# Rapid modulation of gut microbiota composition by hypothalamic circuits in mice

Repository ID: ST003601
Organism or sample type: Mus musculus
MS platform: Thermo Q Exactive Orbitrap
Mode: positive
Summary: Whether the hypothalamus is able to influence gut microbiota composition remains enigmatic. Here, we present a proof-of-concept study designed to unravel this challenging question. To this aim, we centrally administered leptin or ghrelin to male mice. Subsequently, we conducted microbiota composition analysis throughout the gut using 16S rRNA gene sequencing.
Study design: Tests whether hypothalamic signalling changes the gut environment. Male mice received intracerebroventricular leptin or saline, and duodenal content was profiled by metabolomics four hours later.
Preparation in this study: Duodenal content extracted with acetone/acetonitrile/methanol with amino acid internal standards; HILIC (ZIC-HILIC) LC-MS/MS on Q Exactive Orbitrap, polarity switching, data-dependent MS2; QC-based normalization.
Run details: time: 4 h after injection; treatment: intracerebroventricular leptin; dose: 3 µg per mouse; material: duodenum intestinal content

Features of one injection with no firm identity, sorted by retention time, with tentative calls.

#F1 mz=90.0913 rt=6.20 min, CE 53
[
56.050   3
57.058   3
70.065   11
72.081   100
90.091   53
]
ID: [M+H]+ of C4H11NO, probably Dimethylethanolamine, CN(C)CCO. Likely class: Organonitrogen compounds.
Ranked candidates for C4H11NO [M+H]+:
- Dimethylethanolamine, CN(C)CCO (77%)
- something else (23%)
Fragment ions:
- 90.091 = C4H12NO+ (precursor)
- 72.081 = C4H10N+ loss of H2O

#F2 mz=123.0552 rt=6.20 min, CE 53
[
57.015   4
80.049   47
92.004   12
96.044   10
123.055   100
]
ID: [M+H]+ of C6H6N2O; a weak lead is Isonicotinamide, NC(=O)c1ccncc1 or something close to it.
Ranked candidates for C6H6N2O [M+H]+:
- Nicotinamide, NC(=O)c1cccnc1 (30%)
- Isonicotinamide, NC(=O)c1ccncc1 (30%)
- something else (40%)
Fragment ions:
- 123.055 = C6H7N2O+ (precursor)
- 96.044 = C5H6NO+ loss of HCN
- 80.049 = C5H6N+ loss of HNCO

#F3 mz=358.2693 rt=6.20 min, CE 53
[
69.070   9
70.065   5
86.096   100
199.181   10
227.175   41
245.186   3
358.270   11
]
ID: C18H36N3O4+; most likely C18H35N3O4 as [M+H]+. No structure assigned.
Ranked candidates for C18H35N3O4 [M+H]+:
- Leu-leu-leu, CC(C)CC(N)C(=O)NC(CC(C)C)C(=O)NC(CC(C)C)C(=O)O (15%)
- Ile-Ile-Ile, CCC(C)C(N)C(=O)NC(C(=O)NC(C(=O)O)C(C)CC)C(C)CC (4%)
- something else (81%)
Fragment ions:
- 358.270 = C18H36N3O4+ (precursor)
- 227.175 = C12H23N2O2+
- 199.181 = C11H23N2O+
- 86.096 = C5H12N+
- 70.065 = C4H8N+
- 69.070 = C5H9+

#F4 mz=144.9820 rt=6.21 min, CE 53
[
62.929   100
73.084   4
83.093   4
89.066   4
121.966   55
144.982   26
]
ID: Reads as inorganic or metal-containing ion.

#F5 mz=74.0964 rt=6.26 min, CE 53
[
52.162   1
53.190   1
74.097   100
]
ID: Composition C4H12N+; not identified further. This scan alone may not settle the call.

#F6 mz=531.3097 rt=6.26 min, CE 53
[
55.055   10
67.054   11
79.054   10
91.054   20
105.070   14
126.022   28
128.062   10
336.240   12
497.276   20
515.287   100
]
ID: Best ion formula, uncertain: C26H47N2O7S+. Another ion of the same compound would help confirm this.

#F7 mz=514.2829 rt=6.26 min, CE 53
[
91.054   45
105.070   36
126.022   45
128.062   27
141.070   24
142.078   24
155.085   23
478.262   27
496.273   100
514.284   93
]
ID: [M+H]+ of C26H43NO7S; a weak lead is CC(CCC(=O)NCCS(=O)(=O)O)C1CCC2C3C(O)CC4CC(O)CCC4(C)C3CC(=O)C12C or something close to it. Likely class: Steroids and steroid derivatives.
Fragment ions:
- 514.284 = C26H44NO7S+ (precursor)
- 496.273 = C26H42NO6S+ loss of H2O
- 478.262 = C26H40NO5S+ loss of 2 H2O
- 155.085 = C12H11+
- 142.078 = C11H10+•
- 141.070 = C11H9+
- 128.062 = C10H8+•
- 126.022 = C2H8NO3S+
- 105.070 = C8H9+
- 91.054 = C7H7+

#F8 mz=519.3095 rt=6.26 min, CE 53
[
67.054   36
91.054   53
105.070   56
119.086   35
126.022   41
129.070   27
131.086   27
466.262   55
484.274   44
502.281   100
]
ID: C25H47N2O7S+; most likely C25H43NO7S as [M+NH4]+. No structure assigned.
Fragment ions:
- 484.274 = C25H42NO6S+ loss of H2O + NH3
- 466.262 = C25H40NO5S+ loss of 2 H2O + NH3
- 131.086 = C10H11+
- 129.070 = C10H9+
- 126.022 = C2H8NO3S+
- 119.086 = C9H11+
- 105.070 = C8H9+
- 91.054 = C7H7+
- 67.054 = C5H7+

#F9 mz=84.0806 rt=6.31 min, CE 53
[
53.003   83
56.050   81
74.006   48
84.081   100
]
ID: Best ion formula, uncertain: C5H10N+. The spectrum may be mixed.

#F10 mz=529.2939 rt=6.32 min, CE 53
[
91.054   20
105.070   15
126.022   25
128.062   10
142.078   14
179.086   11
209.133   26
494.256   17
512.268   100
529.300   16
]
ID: Best ion formula, uncertain: C26H45N2O7S+.
Fragment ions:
- 529.300 = C26H45N2O7S+ (precursor)
- 512.268 = C26H42NO7S+ loss of NH3
- 494.256 = C26H40NO6S+ loss of H2O + NH3
- 209.133 = C16H17+
- 179.086 = C14H11+
- 142.078 = C11H10+•
- 128.062 = C10H8+•
- 126.022 = C2H8NO3S+
- 105.070 = C8H9+
- 91.054 = C7H7+

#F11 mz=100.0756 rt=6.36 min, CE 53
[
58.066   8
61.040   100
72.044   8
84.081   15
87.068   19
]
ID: C5H10NO+; most likely C5H9NO as [M+H]+. No structure assigned. Much of the strong signal is not assigned to this ion.

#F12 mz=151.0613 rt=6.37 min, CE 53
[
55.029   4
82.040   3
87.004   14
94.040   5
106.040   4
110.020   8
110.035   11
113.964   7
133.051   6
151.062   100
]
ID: Composition C6H7N4O+; not identified further.
Fragment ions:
- 151.062 = C6H7N4O+ (precursor)
- 133.051 = C6H5N4+ loss of H2O
- 110.035 = C4H4N3O+ loss of C2H3N
- 106.040 = C5H4N3+ loss of CH3NO
- 94.040 = C4H4N3+ loss of C2H3NO
- 82.040 = C3H4N3+ loss of C3H3NO
- 55.029 = C2H3N2+ loss of C4H4N2O

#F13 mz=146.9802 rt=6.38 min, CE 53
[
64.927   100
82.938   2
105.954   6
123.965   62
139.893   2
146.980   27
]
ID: Reads as inorganic or metal-containing ion.

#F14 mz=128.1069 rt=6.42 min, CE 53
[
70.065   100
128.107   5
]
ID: Composition C7H14NO+; not identified further. This scan alone may not settle the call.
Fragment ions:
- 128.107 = C7H14NO+ (precursor)
- 70.065 = C4H8N+ loss of C3H6O

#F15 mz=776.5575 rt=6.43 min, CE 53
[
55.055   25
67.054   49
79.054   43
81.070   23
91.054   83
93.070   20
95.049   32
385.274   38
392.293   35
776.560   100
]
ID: Best ion formula, uncertain: C45H79NO7P+.
Fragment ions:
- 776.560 = C45H79NO7P+ (precursor)
- 392.293 = C20H43NO4P+
- 385.274 = C25H37O3+
- 95.049 = C6H7O+
- 93.070 = C7H9+
- 91.054 = C7H7+
- 81.070 = C6H9+
- 79.054 = C6H7+
- 67.054 = C5H7+
- 55.055 = C4H7+

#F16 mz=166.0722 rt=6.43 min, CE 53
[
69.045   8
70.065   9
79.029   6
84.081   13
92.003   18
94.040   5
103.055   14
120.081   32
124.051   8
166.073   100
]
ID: Composition C6H8N5O+; not identified further. This scan alone may not settle the call.

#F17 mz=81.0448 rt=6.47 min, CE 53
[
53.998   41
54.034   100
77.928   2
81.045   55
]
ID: C4H5N2+; most likely C4H4N2 as [M+H]+. No structure assigned.
Ranked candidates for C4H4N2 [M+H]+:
- Pyrimidine, c1cncnc1 (37%)
- Pyrazine, c1cnccn1 (17%)
- Pyridazine, c1ccnnc1 (9%)
- something else (37%)
Fragment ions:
- 81.045 = C4H5N2+ (precursor)
- 54.034 = C3H4N+ loss of HCN

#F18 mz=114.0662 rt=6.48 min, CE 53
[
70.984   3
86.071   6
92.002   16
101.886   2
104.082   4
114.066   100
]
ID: Best ion formula, uncertain: C4H8N3O+.

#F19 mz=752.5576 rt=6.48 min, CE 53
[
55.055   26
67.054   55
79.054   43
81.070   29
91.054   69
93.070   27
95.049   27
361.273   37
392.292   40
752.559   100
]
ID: C43H79NO7P+; most likely C43H78NO7P as [M+H]+. No structure assigned.
Fragment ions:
- 752.559 = C43H79NO7P+ (precursor)
- 392.292 = C20H43NO4P+
- 361.273 = C23H37O3+
- 95.049 = C6H7O+
- 93.070 = C7H9+
- 91.054 = C7H7+
- 81.070 = C6H9+
- 79.054 = C6H7+
- 67.054 = C5H7+
- 55.055 = C4H7+

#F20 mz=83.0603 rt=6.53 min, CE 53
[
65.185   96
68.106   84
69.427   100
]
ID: Composition C4H7N2+; not identified further. This scan alone may not settle the call. Much of the strong signal is not assigned to this ion.

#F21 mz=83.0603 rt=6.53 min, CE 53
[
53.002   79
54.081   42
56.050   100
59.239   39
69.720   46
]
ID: C4H7N2+; most likely C4H6N2 as [M+H]+. No structure assigned. Much of the strong signal is not assigned to this ion.

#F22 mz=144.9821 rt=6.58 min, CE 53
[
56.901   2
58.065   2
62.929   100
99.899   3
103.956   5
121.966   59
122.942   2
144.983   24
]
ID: Reads as inorganic or metal-containing ion.

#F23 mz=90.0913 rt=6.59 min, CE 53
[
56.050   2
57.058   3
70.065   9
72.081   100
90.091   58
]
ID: [M+H]+ of C4H11NO, probably Dimethylethanolamine, CN(C)CCO.
Ranked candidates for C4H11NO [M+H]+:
- Dimethylethanolamine, CN(C)CCO (77%)
- something else (23%)
Fragment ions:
- 90.091 = C4H12NO+ (precursor)
- 72.081 = C4H10N+ loss of H2O

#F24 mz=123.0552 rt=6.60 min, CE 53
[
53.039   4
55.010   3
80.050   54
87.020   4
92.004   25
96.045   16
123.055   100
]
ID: [M+H]+ of C6H6N2O, probably Nicotinamide, NC(=O)c1cccnc1.
Ranked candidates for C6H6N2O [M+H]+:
- Nicotinamide, NC(=O)c1cccnc1 (88%)
- Isonicotinamide, NC(=O)c1ccncc1 (4%)
- something else (8%)
Fragment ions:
- 123.055 = C6H7N2O+ (precursor)
- 96.045 = C5H6NO+ loss of HCN
- 80.050 = C5H6N+ loss of HNCO
- 53.039 = C4H5+ loss of C2H2N2O

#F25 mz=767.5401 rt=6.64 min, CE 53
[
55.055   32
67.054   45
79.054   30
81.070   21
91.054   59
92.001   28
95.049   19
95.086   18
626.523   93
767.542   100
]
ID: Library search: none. No confident formula. Neutral losses: C2H8NO4P to 626.523. Low-mass fragments fit 95.086 C7H11+, 95.049 C6H7O+, 91.054 C7H7+, 81.070 C6H9+, 79.054 C6H7+, 67.054 C5H7+, 55.055 C4H7+. Commonly read as 91.054 (benzyl or tropylium), though other structures fit.

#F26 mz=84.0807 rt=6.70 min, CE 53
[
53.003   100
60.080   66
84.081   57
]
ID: Best ion formula, uncertain: C5H10N+. This scan alone may not settle the call. The spectrum may be mixed.

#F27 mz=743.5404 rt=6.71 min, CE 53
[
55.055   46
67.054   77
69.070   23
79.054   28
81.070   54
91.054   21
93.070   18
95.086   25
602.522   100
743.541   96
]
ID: Composition C41H77NO8P+; not identified further. What was isolated is the M+1 isotope of that ion.

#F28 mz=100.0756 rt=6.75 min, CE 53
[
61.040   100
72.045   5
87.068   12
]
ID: Composition C5H10NO+; not identified further. Much of the strong signal is not assigned to this ion.

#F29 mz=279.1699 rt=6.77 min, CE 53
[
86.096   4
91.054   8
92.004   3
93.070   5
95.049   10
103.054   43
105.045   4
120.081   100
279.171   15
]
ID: [M+H]+ of C15H22N2O3; a weak lead is 2-[[(2S)-2-amino-3-phenylpropanoyl]amino]hexanoic acid, CCCCC(NC(=O)C(N)Cc1ccccc1)C(=O)O or something close to it.
Fragment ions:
- 279.171 = C15H23N2O3+ (precursor)
- 120.081 = C8H10N+
- 105.045 = C6H5N2+
- 103.054 = C8H7+
- 95.049 = C6H7O+
- 93.070 = C7H9+
- 91.054 = C7H7+

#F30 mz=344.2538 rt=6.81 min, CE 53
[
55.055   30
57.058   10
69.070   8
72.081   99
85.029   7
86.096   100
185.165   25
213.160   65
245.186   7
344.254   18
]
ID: [M+H]+ of C17H33N3O4; a weak lead is Val-Ile-Ile, CCC(C)C(NC(=O)C(NC(=O)C(N)C(C)C)C(C)CC)C(=O)O or something close to it. Likely class: Polypeptides.
Fragment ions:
- 344.254 = C17H34N3O4+ (precursor)
- 245.186 = C12H25N2O3+ loss of C5H9NO
- 213.160 = C11H21N2O2+
- 185.165 = C10H21N2O+
- 86.096 = C5H12N+
- 85.029 = C4H5O2+
- 72.081 = C4H10N+
- 69.070 = C5H9+
- 55.055 = C4H7+
